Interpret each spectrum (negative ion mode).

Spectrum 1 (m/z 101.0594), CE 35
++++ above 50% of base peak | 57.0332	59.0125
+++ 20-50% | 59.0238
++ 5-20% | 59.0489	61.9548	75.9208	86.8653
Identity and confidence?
Mass differences fit C3H6 to 59.0125. The spectrum may be mixed. RT = 10.9 min

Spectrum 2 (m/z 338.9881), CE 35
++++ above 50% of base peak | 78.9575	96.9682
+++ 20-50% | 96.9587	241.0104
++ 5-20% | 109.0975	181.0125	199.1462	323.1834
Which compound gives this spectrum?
The ion is C6H13O12P2-. A better scan would help confirm this. RT = 10.9 min

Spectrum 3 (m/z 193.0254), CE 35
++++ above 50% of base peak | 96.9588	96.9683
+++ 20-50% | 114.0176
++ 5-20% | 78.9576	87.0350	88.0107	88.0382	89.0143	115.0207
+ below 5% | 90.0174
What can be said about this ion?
Tentative composition C6H7O7-. The selected precursor is its M+2 isotope peak. RT = 11.0 min

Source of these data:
Organism: Mus musculus
Mass spectrometer: Thermo Q Exactive Orbitrap
Genotype: Akita diabetic dam
Health: diabetic pregnancy (hyperglycemic)
Treatment: 13C-glucose infusion of dam for 3 hours
Time: embryonic day 12
Material: fetal heart
Study: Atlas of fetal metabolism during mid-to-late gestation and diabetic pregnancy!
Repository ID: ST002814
